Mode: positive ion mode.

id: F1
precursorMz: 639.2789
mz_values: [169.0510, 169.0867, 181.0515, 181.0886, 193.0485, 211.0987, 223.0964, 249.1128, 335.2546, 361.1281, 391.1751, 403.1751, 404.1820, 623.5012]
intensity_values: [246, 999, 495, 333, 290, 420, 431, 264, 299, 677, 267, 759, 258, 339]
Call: No confident match or formula. Elutes at 603 s.

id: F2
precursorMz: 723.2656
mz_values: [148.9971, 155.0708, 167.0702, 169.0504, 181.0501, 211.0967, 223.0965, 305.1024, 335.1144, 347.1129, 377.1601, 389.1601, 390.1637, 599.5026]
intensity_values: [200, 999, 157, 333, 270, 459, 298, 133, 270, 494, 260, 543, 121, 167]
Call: Ranked ion formulas (unconfirmed): C38H43O14+, score 0.43. Elutes at 607 s.

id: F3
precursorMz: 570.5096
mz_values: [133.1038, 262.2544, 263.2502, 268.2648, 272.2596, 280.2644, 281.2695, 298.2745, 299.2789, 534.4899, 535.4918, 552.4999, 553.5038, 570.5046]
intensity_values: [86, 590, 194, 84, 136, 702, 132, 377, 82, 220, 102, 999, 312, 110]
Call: Precursor loses H2O to 552.4999, 2 H2O to 534.4899. Likely formula C34H67NO5 ([M+H]+, ion C34H68NO5+). (p = 0.99). Elutes at 622 s.

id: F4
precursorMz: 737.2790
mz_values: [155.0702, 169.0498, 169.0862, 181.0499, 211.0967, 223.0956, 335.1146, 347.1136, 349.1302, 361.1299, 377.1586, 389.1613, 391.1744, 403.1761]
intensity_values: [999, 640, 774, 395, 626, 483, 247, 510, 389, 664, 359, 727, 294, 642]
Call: Ranked ion formulas (unconfirmed): C34H45N2O16+, score 0.10. Elutes at 622 s.

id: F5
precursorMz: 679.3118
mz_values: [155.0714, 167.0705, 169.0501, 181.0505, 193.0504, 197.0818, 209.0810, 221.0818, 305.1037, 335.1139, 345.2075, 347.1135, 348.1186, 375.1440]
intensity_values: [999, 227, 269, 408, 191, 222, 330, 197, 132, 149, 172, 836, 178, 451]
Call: Likely formula C38H46O11 ([M+H]+, ion C38H47O11+). (p = 0.85). Elutes at 635 s.

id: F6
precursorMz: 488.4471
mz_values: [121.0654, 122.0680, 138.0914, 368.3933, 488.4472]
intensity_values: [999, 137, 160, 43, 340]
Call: [M+H]+ of C32H57NO2; a weak lead is N-Tetracosanoyltyramine, CCCCCCCCCCCCCCCCCCCCCCCC(=O)NCCc1ccc(O)cc1 or something close to it. Class: Phenols. (p = 0.68). Elutes at 649 s.
Structure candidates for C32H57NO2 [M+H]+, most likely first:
N-Tetracosanoyltyramine, CCCCCCCCCCCCCCCCCCCCCCCC(=O)NCCc1ccc(O)cc1, p=0.68
none of these, p=0.32

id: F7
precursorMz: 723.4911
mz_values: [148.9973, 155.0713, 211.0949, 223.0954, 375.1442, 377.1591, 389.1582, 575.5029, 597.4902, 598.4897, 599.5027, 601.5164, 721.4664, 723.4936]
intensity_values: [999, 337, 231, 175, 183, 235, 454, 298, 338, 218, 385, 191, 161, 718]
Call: [M+Na]+ of C39H73O8P; a weak lead is CCCCCC=CCC=CCCCCCCCC(=O)OCC(COP(=O)(O)OCC)OC(=O)CCCCCCCCCCCCCCC or something close to it. This ion alone may not settle the call. (p = 0.50). Elutes at 666 s.

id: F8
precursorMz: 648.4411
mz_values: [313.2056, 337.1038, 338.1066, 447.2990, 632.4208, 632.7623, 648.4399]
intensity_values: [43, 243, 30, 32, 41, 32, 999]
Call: Ranked ion formulas (unconfirmed): C37H63NO6P+, score 0.12. Elutes at 689 s.

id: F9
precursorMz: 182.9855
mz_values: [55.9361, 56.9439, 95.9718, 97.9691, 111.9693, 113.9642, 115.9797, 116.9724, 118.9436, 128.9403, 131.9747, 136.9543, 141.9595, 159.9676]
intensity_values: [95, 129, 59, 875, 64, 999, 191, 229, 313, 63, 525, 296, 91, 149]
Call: Likely inorganic or metal-containing ion. (p = 0.80). Elutes at 810 s.

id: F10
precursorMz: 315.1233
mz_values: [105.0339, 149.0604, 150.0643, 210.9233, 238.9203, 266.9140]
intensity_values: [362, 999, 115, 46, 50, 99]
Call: [M+H]+ of C18H18O5; probably Diethylene glycol dibenzoate, O=C(OCCOCCOC(=O)c1ccccc1)c1ccccc1 or a near isomer. (p = 0.88). Elutes at 820 s.
Structure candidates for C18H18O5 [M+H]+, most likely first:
Diethylene glycol dibenzoate, O=C(OCCOCCOC(=O)c1ccccc1)c1ccccc1, p=0.42
none of these, p=0.58

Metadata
Source given for the study: food metagenome
Instrument: maXis
Study design: Untargeted LC-MS/MS foodomics survey of many different foods (plants, meats, fish, teas, nuts) extracted with ethanol. Each sample is a different food item, so the design is a catalogue of food types rather than an intervention.
Run details: setting: food; food type: Curry_plant; method: C18 RP-UHPLC, positive mode, Bruker maXis Impact; extract: ethanol; material: curry plant
Study: GFOP - Food subset - Ion Identity Networking
